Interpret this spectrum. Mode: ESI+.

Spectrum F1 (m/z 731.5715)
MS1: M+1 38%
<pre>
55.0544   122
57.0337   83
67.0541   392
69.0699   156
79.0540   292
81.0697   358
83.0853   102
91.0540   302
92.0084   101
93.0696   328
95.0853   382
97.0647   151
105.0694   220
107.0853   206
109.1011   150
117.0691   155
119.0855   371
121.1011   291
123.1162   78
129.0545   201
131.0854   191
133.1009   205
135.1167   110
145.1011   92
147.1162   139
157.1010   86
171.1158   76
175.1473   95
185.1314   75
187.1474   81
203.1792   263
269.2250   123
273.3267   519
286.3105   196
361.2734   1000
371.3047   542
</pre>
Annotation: Fragments with one fitting formula: 171.1158 C13H15+, 157.1010 C12H13+, 147.1162 C11H15+, 145.1011 C11H13+, 135.1167 C10H15+, 133.1009 C10H13+, 131.0854 C10H11+, 129.0545 C6H9O3+, 123.1162 C9H15+, 121.1011 C9H13+, 119.0855 C9H11+, 117.0691 C9H9+, 109.1011 C8H13+, 107.0853 C8H11+, 105.0694 C8H9+, 97.0647 C6H9O+, 95.0853 C7H11+, 93.0696 C7H9+, 91.0540 C7H7+, 83.0853 C6H11+, 81.0697 C6H9+, 79.0540 C6H7+, 69.0699 C5H9+, 67.0541 C5H7+, 57.0337 C3H5O+, 55.0544 C4H7+. Often a marker: 91.0540 (benzyl or tropylium); isomers are possible. RT = 1188 s CE 30.

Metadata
Source: Mus musculus
MS platform: Thermo Q Exactive Orbitrap
Material: differentiated adipocytes (cultured cells)
Genotype: Bckdha knockout
Treatment: iso-FA 16:0[D7] tracer
Strain: 3T3-L1
Cobalamin: 500 nM
Time: 96 h
Dose: 100 uM
Data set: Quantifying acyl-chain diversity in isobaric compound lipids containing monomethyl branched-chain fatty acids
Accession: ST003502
